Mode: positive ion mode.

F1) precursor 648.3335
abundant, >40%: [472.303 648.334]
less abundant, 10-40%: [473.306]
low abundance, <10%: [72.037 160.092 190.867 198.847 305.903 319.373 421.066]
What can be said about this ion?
Tentatively Glycochenodeoxycholic acid 3-glucuronide, CC(CCC(=O)NCC(=O)O)C1CCC2C3C(O)CC4CC(OC5OC(C(=O)O)C(O)C(O)C5O)CCC4(C)C3CCC12C or a related isomer (C32H51NO11, [M+Na]+). This ion alone may not settle the call. Observed at 530 s.
Annotated peaks: 472.303 = C26H43NNaO5+; 648.334 = precursor

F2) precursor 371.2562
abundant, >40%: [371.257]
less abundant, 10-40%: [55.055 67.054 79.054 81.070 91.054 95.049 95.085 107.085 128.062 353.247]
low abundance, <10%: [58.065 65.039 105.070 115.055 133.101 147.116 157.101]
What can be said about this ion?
Precursor loses H2O to 353.247. By mass alone: 157.101 C12H13+, 147.116 C11H15+, 133.101 C10H13+, 115.055 C9H7+, 107.085 C8H11+, 105.070 C8H9+, 95.085 C7H11+, 95.049 C6H7O+, 91.054 C7H7+, 81.070 C6H9+, 79.054 C6H7+, 67.054 C5H7+, 65.039 C5H5+, 58.065 C3H8N+, 55.055 C4H7+. No confident formula. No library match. Observed at 584 s.

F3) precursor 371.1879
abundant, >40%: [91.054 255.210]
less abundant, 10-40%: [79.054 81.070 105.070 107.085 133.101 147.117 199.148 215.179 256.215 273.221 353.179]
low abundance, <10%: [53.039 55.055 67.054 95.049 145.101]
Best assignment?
Ion formula C19H31O5S+; adduct and structure open. Observed at 517 s.
Annotated peaks: 53.039 = C4H5+; 55.055 = C4H7+; 67.054 = C5H7+; 79.054 = C6H7+; 81.070 = C6H9+; 91.054 = C7H7+; 95.049 = C6H7O+; 105.070 = C8H9+; 107.085 = C8H11+; 133.101 = C10H13+; 145.101 = C11H13+; 147.117 = C11H15+; 199.148 = C15H19+; 215.179 = C16H23+; 273.221 = C19H29O+ (loss of H2O4S); 353.179 = C19H29O4S+ (loss of H2O)

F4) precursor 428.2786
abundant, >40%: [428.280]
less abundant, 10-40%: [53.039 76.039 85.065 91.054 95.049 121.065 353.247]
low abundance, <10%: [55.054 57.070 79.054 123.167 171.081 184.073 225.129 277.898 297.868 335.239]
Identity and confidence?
Ion formula probably C26H38NO4+. Observed at 700 s.
Annotated peaks: 53.039 = C4H5+; 55.054 = C4H7+; 57.070 = C4H9+; 76.039 = C2H6NO2+; 79.054 = C6H7+; 85.065 = C5H9O+; 91.054 = C7H7+; 95.049 = C6H7O+; 121.065 = C8H9O+; 171.081 = C12H11O+; 184.073 = C9H12O4+•; 353.247 = C24H33O2+ (loss of C2H5NO2); 428.280 = precursor

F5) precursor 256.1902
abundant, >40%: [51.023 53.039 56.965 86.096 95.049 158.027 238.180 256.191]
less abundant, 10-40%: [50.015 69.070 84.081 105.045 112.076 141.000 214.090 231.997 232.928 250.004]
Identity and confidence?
Ion C14H26NO3+, likely [M+H]+ of C14H25NO3; structure open. Observed at 521 s.
Annotated peaks: 50.015 = C4H2+•; 51.023 = C4H3+; 53.039 = C4H5+; 69.070 = C5H9+; 84.081 = C5H10N+; 86.096 = C5H12N+; 95.049 = C6H7O+; 112.076 = C6H10NO+; 238.180 = C14H24NO2+ (loss of H2O); 256.191 = precursor
Ranked candidates for C14H25NO3 [M+H]+: O=C(O)CCCCCCCC(=O)N1CCCCC1 (in silico): 0.17; not listed: 0.83

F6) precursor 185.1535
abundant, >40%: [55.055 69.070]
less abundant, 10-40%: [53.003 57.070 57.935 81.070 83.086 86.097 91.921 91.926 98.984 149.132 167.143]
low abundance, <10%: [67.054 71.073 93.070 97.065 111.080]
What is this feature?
Precursor loses H2O to 167.143, 2 H2O to 149.132. By mass alone: 167.143 C11H19O+, 111.080 C7H11O+, 97.065 C6H9O+, 83.086 C6H11+, 81.070 C6H9+, 69.070 C5H9+, 67.054 C5H7+, 57.070 C4H9+, 55.055 C4H7+. No confident formula. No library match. Observed at 920 s.

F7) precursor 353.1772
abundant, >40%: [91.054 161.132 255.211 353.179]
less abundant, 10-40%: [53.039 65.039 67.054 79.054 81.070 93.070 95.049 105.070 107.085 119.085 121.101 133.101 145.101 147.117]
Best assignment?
Ion formula probably C19H29O4S+. Observed at 518 s.
Annotated peaks: 53.039 = C4H5+; 65.039 = C5H5+; 67.054 = C5H7+; 79.054 = C6H7+; 81.070 = C6H9+; 91.054 = C7H7+; 93.070 = C7H9+; 95.049 = C6H7O+; 105.070 = C8H9+; 107.085 = C8H11+; 119.085 = C9H11+; 121.101 = C9H13+; 133.101 = C10H13+; 145.101 = C11H13+; 147.117 = C11H15+; 161.132 = C12H17+; 255.211 = C19H27+ (loss of H2O4S); 353.179 = precursor
Ranked candidates: CC12C=CCC1C1CC=C3CC(OS(=O)(=O)O)CCC3(C)C1CC2 as [M+H]+: 0.22; epiandrosterone sulfate, CC12CCC3C(CCC4CC(OS(=O)(=O)O)CCC43C)C1CCC2=O as [M+H-H2O]+: 0.08; CC12CCC3C(CC=C4CC(S(=O)(=O)O)CCC43C)C1CCC2=O as [M+H]+: 0.06; CC1=C2CCC3C(CC=C4CC(OS(=O)(=O)O)CCC43C)C2CC1 as [M+H]+ (in silico): 0.03; not listed: 0.61

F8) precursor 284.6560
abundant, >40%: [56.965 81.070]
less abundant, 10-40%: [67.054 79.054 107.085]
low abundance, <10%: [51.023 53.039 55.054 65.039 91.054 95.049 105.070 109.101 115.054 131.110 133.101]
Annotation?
By mass alone: 81.070 C6H9+, 79.054 C6H7+, 67.054 C5H7+, 55.054 C4H7+, 53.039 C4H5+, 51.023 C4H3+. No confident formula. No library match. Observed at 533 s.

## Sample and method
Organism: Homo sapiens
Acquired on: Q Exactive
Run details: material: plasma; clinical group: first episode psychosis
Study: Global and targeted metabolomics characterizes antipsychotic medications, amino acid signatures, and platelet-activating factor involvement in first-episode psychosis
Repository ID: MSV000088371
